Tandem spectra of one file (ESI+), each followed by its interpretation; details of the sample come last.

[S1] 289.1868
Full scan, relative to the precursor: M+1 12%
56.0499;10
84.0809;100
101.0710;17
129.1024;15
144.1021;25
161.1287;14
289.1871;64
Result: Likely formula C12H24N4O4 ([M+H]+, ion C12H25N4O4+). Confidence 0.77. tR 16.9 min. Collision energy 53.
Peak formulas, by exact mass: m/z 289.1871 precursor; m/z 161.1287 C7H17N2O2+ (C5H8N2O2 lost); m/z 144.1021 C7H14NO2+ (C5H11N3O2 lost); m/z 129.1024 C6H13N2O+ (C6H12N2O3 lost); m/z 101.0710 C4H9N2O+ (C8H16N2O3 lost); m/z 84.0809 C5H10N+; m/z 56.0499 C3H6N+

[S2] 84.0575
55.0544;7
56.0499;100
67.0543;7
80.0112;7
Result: Likely formula C3H5N3 ([M+H]+, ion C3H6N3+). The spectrum may be mixed. tR 16.9 min. Collision energy 53.

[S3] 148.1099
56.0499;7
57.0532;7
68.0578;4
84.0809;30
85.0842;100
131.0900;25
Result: Low-mass fragments fit 84.0809 C5H10N+, 56.0499 C3H6N+. The spectrum may be mixed. tR 17.0 min. Collision energy 53.

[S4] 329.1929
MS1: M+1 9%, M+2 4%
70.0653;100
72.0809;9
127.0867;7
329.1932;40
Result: Tentatively H-Gly-Pro-Arg-OH, NCC(=O)N1CCCC1C(=O)NC(CCCN=C(N)N)C(=O)O or a related isomer (C13H24N6O4, [M+H]+). Likely class: Polypeptides. Confidence 0.51. tR 17.2 min. Collision energy 53.
Peak formulas, by exact mass: m/z 329.1932 precursor; m/z 127.0867 C6H11N2O+; m/z 72.0809 C4H10N+; m/z 70.0653 C4H8N+
Possible structures for C13H24N6O4 [M+H]+ (probability): H-Gly-Pro-Arg-OH, NCC(=O)N1CCCC1C(=O)NC(CCCN=C(N)N)C(=O)O: 0.39; something else: 0.61

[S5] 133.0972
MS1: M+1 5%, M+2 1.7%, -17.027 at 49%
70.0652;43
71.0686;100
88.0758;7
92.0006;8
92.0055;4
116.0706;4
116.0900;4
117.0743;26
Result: Likely formula C5H12N2O2 ([M+H]+, ion C5H13N2O2+). Some main peaks are unassigned, so the spectrum may be mixed. tR 17.3 min. Collision energy 53.

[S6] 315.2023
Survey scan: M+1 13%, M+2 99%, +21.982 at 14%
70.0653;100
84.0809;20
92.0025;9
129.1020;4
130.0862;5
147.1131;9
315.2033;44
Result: Likely formula C14H26N4O4 ([M+H]+, ion C14H27N4O4+). Likely class: Polypeptides. Confidence 0.97. tR 17.4 min. Collision energy 53.
Peak formulas, by exact mass: m/z 315.2033 precursor; m/z 147.1131 C6H15N2O2+ (C8H12N2O2 lost); m/z 130.0862 C6H12NO2+ (C8H15N3O2 lost); m/z 129.1020 C6H13N2O+ (C8H14N2O3 lost); m/z 84.0809 C5H10N+; m/z 70.0653 C4H8N+
Possible structures for C14H26N4O4 [M+H]+ (probability): prolylalanyllysine, CC(NC(=O)C1CCCN1)C(=O)NC(CCCCN)C(=O)O: 0.14; something else: 0.86

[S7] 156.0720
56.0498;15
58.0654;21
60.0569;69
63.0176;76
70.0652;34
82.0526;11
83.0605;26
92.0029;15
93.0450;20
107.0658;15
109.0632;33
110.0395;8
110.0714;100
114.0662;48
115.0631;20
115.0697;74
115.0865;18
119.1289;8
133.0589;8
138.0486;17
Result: Low-mass fragments fit 83.0605 C4H7N2+. tR 17.5 min. Collision energy 53.

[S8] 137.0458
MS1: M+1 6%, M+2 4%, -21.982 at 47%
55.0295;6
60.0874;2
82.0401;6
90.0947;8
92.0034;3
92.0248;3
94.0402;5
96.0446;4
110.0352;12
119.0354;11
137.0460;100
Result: Likely Hypoxanthine, Oc1ncnc2nc[nH]c12 (C5H4N4O, [M+H]+). Likely class: Imidazopyrimidines. Confidence 0.82. tR 17.8 min. Collision energy 53.
Peak formulas, by exact mass: m/z 137.0460 precursor; m/z 119.0354 C5H3N4+ (H2O lost); m/z 110.0352 C4H4N3O+ (HCN lost); m/z 94.0402 C4H4N3+ (HNCO lost); m/z 92.0248 C4H2N3+ (CH3NO lost); m/z 82.0401 C3H4N3+ (C2HNO lost); m/z 55.0295 C2H3N2+ (C3H2N2O lost)
Possible structures for C5H4N4O [M+H]+ (probability): Hypoxanthine, Oc1ncnc2nc[nH]c12: 0.82; Allopurinol, Oc1ncnc2n[nH]cc12: 0.06; something else: 0.12

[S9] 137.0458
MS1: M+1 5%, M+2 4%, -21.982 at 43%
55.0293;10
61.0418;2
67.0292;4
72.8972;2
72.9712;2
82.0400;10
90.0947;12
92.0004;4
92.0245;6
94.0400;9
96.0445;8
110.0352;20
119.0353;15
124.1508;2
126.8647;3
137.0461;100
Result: Likely Hypoxanthine, Oc1ncnc2nc[nH]c12 (C5H4N4O, [M+H]+). Likely class: Imidazopyrimidines. Confidence 0.81. tR 18.1 min. Collision energy 53.
Peak formulas, by exact mass: m/z 137.0461 precursor; m/z 119.0353 C5H3N4+ (H2O lost); m/z 110.0352 C4H4N3O+ (HCN lost); m/z 94.0400 C4H4N3+ (HNCO lost); m/z 92.0245 C4H2N3+ (CH3NO lost); m/z 92.0004 C4N2O+•; m/z 82.0400 C3H4N3+ (C2HNO lost); m/z 67.0292 C3H3N2+ (C2H2N2O lost); m/z 55.0293 C2H3N2+ (C3H2N2O lost)
Possible structures for C5H4N4O [M+H]+ (probability): Hypoxanthine, Oc1ncnc2nc[nH]c12: 0.81; Allopurinol, Oc1ncnc2n[nH]cc12: 0.06; something else: 0.13

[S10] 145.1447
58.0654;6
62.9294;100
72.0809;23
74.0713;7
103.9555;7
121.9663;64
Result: Ion formula probably C6H17N4+. The call may need more than this one scan. Some main peaks are unassigned, so the spectrum may be mixed. The spectrum may be mixed. tR 18.3 min. Collision energy 53.

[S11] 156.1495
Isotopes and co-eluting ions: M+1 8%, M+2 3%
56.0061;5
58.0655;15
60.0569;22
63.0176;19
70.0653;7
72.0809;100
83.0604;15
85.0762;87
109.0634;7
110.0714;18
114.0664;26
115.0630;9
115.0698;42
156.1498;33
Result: Likely formula C8H17N3 ([M+H]+, ion C8H18N3+). Confidence 0.81. tR 19.1 min. Collision energy 53.
Peak formulas, by exact mass: m/z 156.1498 precursor; m/z 85.0762 C4H9N2+ (C4H9N lost); m/z 83.0604 C4H7N2+ (C4H11N lost); m/z 72.0809 C4H10N+ (C4H8N2 lost); m/z 70.0653 C4H8N+ (C4H10N2 lost); m/z 58.0655 C3H8N+ (C5H10N2 lost)

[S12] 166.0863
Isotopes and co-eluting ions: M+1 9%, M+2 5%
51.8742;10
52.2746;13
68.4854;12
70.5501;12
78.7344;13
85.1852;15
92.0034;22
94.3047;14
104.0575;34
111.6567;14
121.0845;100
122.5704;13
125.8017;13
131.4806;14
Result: Ion formula probably C9H12NO2+. Some main peaks are unassigned, so the spectrum may be mixed. tR 19.5 min. Collision energy 53.

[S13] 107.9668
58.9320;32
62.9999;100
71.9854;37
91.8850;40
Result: Likely inorganic or metal-containing ion. Confidence 0.65. tR 19.7 min. Collision energy 53.

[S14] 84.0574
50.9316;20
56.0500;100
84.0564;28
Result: Likely formula C3H5N3 ([M+H]+, ion C3H6N3+). The spectrum may be mixed. tR 19.9 min. Collision energy 53.

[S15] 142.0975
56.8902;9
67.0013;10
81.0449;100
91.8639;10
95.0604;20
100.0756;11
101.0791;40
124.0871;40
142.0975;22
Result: [M+H]+ of C6H11N3O; best candidate, uncertain: Histidinol, NC(CO)Cc1c[nH]cn1. Confidence 0.55. The spectrum may be mixed. tR 20.5 min. Collision energy 53.
Peak formulas, by exact mass: m/z 142.0975 precursor; m/z 124.0871 C6H10N3+ (H2O lost); m/z 100.0756 C5H10NO+ (CH2N2 lost); m/z 95.0604 C5H7N2+ (CH5NO lost); m/z 81.0449 C4H5N2+ (C2H7NO lost)
Possible structures for C6H11N3O [M+H]+ (probability): Histidinol, NC(CO)Cc1c[nH]cn1: 0.55; something else: 0.45

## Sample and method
Organism or sample type: Mus musculus
Mass spectrometer: Thermo Q Exactive Orbitrap
Material: duodenum intestinal content
Treatment: vehicle (saline)
Time: 4 h after injection
Run details: treatment group: Vehicle; sample source: Intestinal content; chromatography: HILIC; Merck SeQuant ZIC-HILIC (150 x 2.1 mm, 5 µm)
Data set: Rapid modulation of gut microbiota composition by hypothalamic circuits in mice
